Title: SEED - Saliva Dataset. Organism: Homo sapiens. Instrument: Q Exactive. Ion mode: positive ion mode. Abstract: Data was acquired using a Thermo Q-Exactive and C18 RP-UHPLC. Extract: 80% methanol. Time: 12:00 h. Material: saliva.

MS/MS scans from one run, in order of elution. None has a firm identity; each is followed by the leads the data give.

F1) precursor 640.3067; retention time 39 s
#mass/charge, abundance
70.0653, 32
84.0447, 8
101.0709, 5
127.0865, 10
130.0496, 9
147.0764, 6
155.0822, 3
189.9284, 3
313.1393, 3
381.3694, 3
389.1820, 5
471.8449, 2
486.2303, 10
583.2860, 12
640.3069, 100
Ion C29H43N7NaO8+, likely [M+Na]+ of C29H43N7O8; structure open. This ion alone may not settle the call.
Assigned peaks: 70.0653 = C4H8N+ | 84.0447 = C4H6NO+ | 101.0709 = C4H9N2O+ | 127.0865 = C6H11N2O+ | 130.0496 = C5H8NO3+ | 147.0764 = C5H11N2O3+ | 640.3069 = C29H43N7NaO8+ precursor

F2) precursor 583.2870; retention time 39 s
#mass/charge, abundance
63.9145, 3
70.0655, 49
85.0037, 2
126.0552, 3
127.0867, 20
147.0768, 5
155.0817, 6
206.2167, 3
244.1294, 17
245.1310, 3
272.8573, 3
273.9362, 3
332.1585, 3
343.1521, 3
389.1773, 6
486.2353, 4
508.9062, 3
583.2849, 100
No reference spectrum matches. No confident formula. Fragments with one fitting formula: 126.0552 C6H8NO2+, 70.0655 C4H8N+.

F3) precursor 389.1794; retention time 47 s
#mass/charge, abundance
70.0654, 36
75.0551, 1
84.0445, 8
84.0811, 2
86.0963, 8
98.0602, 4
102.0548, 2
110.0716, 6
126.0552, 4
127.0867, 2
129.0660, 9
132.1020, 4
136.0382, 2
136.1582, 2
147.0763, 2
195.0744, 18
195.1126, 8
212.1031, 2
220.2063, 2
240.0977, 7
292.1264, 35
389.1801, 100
Tentatively NCC(=O)N1CCCC1C(=O)N1CCCC1C(=O)N1CCCC1C(=O)O or a related isomer (C17H26N4O5, [M+Na]+).
Assigned peaks: 70.0654 = C4H8N+ | 75.0551 = C2H7N2O+ | 84.0445 = C4H6NO+ | 84.0811 = C5H10N+ | 86.0963 = C5H12N+ | 98.0602 = C5H8NO+ | 102.0548 = C4H8NO2+ | 110.0716 = C5H8N3+ | 126.0552 = C6H8NO2+ | 127.0867 = C6H11N2O+ | 129.0660 = C5H9N2O2+ | 132.1020 = C6H14NO2+ | 147.0763 = C5H11N2O3+ | 195.0744 = C7H12N2NaO3+ | 195.1126 = C10H15N2O2+ | 212.1031 = C9H14N3O3+ | 220.2063 = C15H26N+ | 240.0977 = C10H14N3O4+ | 292.1264 = C12H19N3NaO4+ loss of C5H7NO | 389.1801 = C17H26N4NaO5+ precursor
Candidates for C17H26N4O5 [M+Na]+, with the chance of each: NCC(=O)N1CCCC1C(=O)N1CCCC1C(=O)N1CCCC1C(=O)O 50% | other 50%

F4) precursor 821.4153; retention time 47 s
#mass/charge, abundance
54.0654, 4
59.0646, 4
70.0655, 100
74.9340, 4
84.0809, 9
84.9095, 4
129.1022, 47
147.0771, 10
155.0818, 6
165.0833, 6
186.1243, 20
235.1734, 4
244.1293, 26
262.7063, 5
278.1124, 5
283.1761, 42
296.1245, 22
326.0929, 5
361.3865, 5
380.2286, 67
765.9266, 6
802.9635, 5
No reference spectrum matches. No confident formula. Fragments with one fitting formula: 84.0809 C5H10N+, 70.0655 C4H8N+.

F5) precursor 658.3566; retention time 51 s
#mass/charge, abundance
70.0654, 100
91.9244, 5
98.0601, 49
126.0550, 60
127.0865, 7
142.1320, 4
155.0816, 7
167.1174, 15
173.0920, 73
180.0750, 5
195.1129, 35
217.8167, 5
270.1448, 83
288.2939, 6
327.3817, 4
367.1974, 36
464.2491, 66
Ion C32H48N7O8+, likely [M+H]+ of C32H47N7O8; structure open. Class: Polypeptides.
Assigned peaks: 70.0654 = C4H8N+ | 98.0601 = C5H8NO+ | 126.0550 = C6H8NO2+ | 127.0865 = C6H11N2O+ | 155.0816 = C7H11N2O2+ | 167.1174 = C9H15N2O+ | 173.0920 = C7H13N2O3+ | 195.1129 = C10H15N2O2+ | 367.1974 = C17H27N4O5+
Candidates for C32H47N7O8 [M+H]+, with the chance of each: O=C(O)CNC(=O)C1CCCN1C(=O)C1CCCN1C(=O)C1CCCN1C(=O)C1CCCN1C(=O)C1CCCN1C(=O)C1CCCN1 (in silico) 18% | O=C(O)C1CCCN1C(=O)CNC(=O)C1CCCN1C(=O)C1CCCN1C(=O)C1CCCN1C(=O)C1CCCN1C(=O)C1CCCN1 (in silico) 3% | other 79%

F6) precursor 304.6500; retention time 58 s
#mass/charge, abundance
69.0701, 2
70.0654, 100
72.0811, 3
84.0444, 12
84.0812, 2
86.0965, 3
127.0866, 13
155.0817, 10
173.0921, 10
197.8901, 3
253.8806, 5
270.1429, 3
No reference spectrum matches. No confident formula. Fragments with one fitting formula: 84.0444 C4H6NO+, 70.0654 C4H8N+.

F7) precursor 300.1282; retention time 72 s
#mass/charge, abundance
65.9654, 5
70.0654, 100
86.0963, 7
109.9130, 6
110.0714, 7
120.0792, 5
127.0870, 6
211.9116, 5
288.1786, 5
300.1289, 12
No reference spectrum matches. No confident formula. Fragments with one fitting formula: 86.0963 C5H12N+, 70.0654 C4H8N+.

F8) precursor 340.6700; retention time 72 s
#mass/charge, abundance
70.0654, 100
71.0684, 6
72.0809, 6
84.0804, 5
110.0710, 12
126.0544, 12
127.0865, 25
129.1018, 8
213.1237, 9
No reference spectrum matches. No confident formula. Fragments with one fitting formula: 110.0710 C5H8N3+, 84.0804 C5H10N+, 72.0809 C4H10N+, 70.0654 C4H8N+.

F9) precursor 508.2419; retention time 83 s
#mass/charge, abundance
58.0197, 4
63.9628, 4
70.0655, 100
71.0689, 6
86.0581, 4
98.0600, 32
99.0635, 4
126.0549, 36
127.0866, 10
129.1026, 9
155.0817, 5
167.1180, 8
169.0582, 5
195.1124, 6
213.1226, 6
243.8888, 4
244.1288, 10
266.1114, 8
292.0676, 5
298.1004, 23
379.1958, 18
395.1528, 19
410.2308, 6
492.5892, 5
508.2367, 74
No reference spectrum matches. No confident formula. Fragments with one fitting formula: 129.1026 C6H13N2O+, 70.0655 C4H8N+.

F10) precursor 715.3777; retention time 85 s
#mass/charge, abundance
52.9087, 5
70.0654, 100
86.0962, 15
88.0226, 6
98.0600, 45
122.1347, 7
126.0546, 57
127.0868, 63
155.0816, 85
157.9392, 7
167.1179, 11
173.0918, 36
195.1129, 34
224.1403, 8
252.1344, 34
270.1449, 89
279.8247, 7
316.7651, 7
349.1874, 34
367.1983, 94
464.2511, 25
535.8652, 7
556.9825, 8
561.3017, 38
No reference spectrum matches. No confident formula. Fragments with one fitting formula: 173.0918 C7H13N2O3+, 127.0868 C6H11N2O+, 86.0962 C5H12N+, 70.0654 C4H8N+.

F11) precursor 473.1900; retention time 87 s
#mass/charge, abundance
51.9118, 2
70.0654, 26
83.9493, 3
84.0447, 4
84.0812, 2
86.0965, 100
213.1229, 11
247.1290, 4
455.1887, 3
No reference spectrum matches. Tentative formulas, best first: C24H29N2O8+ (83% of fragment height). Fragments with one fitting formula: 86.0965 C5H12N+, 70.0654 C4H8N+.

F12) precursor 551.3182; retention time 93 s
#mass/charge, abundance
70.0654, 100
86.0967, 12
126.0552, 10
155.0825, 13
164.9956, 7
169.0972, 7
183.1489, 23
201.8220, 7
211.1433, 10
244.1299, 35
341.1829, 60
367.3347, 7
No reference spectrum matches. No confident formula. Fragments with one fitting formula: 126.0552 C6H8NO2+, 86.0967 C5H12N+, 70.0654 C4H8N+.

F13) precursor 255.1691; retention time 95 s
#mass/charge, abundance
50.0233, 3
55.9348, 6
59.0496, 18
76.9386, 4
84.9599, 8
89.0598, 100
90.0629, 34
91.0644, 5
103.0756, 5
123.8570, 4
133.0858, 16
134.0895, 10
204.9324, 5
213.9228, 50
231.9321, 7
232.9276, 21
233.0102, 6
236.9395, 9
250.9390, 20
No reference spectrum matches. No confident formula. Fragments with one fitting formula: 103.0756 C5H11O2+, 89.0598 C4H9O2+, 59.0496 C3H7O+.

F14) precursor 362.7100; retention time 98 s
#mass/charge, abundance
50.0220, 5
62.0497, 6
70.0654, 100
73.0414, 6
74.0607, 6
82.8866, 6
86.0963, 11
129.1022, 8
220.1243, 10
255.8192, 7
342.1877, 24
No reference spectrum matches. No confident formula. Fragments with one fitting formula: 86.0963 C5H12N+, 74.0607 C3H8NO+, 70.0654 C4H8N+.

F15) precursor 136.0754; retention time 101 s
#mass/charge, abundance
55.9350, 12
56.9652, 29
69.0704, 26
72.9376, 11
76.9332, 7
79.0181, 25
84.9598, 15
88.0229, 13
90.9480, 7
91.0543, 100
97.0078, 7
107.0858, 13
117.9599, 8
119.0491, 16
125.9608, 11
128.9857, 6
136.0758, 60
Composition C8H10NO+; not identified further. A better scan would help confirm this.
Assigned peaks: 69.0704 = C5H9+ loss of C3HNO | 79.0181 = C5H3O+ loss of C3H7N | 91.0543 = C7H7+ loss of CH3NO | 119.0491 = C8H7O+ loss of NH3 | 136.0758 = C8H10NO+ precursor

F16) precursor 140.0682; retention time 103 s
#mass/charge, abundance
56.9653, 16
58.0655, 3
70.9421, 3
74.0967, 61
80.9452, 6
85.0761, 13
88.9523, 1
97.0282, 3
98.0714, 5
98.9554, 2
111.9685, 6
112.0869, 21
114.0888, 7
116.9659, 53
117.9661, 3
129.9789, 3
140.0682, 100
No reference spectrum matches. No confident formula.

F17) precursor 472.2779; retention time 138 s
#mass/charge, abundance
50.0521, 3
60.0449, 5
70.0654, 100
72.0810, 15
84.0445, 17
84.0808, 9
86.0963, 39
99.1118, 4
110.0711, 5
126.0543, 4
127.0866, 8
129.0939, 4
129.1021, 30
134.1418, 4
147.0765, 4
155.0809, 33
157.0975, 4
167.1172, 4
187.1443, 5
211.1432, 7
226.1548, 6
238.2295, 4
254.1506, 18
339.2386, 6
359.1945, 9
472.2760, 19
Tentative composition C21H38N5O7+.
Assigned peaks: 60.0449 = C2H6NO+ | 70.0654 = C4H8N+ | 72.0810 = C4H10N+ | 84.0445 = C4H6NO+ | 84.0808 = C5H10N+ | 86.0963 = C5H12N+ | 110.0711 = C5H8N3+ | 126.0543 = C6H8NO2+ | 127.0866 = C6H11N2O+ | 129.1021 = C6H13N2O+ | 147.0765 = C5H11N2O3+ | 155.0809 = C7H11N2O2+ | 167.1172 = C9H15N2O+ | 187.1443 = C9H19N2O2+ | 211.1432 = C11H19N2O2+ | 226.1548 = C11H20N3O2+ | 254.1506 = C12H20N3O3+ | 472.2760 = C21H38N5O7+ precursor

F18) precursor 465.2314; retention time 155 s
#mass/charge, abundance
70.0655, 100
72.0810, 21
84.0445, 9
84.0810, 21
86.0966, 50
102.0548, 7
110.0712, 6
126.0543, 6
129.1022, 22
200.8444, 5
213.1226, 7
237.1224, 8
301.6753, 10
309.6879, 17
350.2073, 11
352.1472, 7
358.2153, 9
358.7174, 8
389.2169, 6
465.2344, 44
Ion C20H34N4NaO7+, likely [M+Na]+ of C20H34N4O7; structure open. A better scan would help confirm this.
Assigned peaks: 70.0655 = C4H8N+ | 72.0810 = C4H10N+ | 84.0445 = C4H6NO+ | 84.0810 = C5H10N+ | 86.0966 = C5H12N+ | 102.0548 = C4H8NO2+ | 110.0712 = C5H8N3+ | 126.0543 = C6H8NO2+ | 129.1022 = C6H13N2O+ | 213.1226 = C10H17N2O3+ | 350.2073 = C18H28N3O4+ | 352.1472 = C14H23N3NaO6+ | 465.2344 = C20H34N4NaO7+ precursor
Candidates for C20H34N4O7 [M+Na]+, with the chance of each: CCC(C)C(NC(=O)C1CCCN1C(=O)C(NC(=O)C(N)CC(=O)O)C(C)C)C(=O)O (in silico) 6% | CC(C)CC(NC(=O)C1CCCN1C(=O)C(NC(=O)C(N)CC(=O)O)C(C)C)C(=O)O (in silico) 4% | other 90%

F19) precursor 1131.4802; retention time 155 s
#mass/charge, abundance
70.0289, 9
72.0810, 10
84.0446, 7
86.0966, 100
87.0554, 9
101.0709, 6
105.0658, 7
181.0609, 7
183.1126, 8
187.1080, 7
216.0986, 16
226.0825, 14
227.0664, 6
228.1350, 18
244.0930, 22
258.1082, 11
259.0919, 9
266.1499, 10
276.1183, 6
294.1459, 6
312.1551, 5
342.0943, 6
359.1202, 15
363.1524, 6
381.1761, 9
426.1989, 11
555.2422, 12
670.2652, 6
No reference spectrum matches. No confident formula. Fragments with one fitting formula: 105.0658 C3H9N2O2+, 101.0709 C4H9N2O+, 87.0554 C3H7N2O+, 86.0966 C5H12N+, 84.0446 C4H6NO+, 72.0810 C4H10N+, 70.0289 C3H4NO+.
